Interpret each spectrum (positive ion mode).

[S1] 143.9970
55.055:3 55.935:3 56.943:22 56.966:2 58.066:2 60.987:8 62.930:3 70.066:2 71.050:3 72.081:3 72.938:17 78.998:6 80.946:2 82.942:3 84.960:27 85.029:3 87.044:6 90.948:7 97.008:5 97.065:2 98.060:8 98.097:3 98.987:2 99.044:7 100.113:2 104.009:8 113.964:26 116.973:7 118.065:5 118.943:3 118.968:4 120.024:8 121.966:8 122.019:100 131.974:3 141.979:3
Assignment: Reads as inorganic or metal-containing ion. A better scan would help confirm this. tR 0.9 min.

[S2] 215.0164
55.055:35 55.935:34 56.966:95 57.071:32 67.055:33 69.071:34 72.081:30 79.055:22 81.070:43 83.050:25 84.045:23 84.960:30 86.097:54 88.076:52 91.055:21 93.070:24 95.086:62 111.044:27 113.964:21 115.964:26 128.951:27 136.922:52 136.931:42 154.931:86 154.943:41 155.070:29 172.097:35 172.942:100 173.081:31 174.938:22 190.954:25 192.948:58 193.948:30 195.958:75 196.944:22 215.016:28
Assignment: No formula scored well. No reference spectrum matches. tR 0.9 min.

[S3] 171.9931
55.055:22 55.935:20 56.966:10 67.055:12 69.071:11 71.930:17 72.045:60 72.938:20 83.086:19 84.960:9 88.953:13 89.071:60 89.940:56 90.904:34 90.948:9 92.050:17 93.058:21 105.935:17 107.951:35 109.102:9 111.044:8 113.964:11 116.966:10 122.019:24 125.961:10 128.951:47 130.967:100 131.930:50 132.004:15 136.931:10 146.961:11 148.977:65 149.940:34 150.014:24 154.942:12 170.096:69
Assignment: Reads as inorganic or metal-containing ion. A better scan would help confirm this. tR 0.9 min.

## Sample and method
Species: Mus musculus
Mass spectrometer: Q Exactive
Method: C8 column, positive mode, Q Exactive
Latitude and longitude as deposited: 35.19 N, 97.44 W
Material: heart slices
Extract: methanol-water (1:1)
Dataset: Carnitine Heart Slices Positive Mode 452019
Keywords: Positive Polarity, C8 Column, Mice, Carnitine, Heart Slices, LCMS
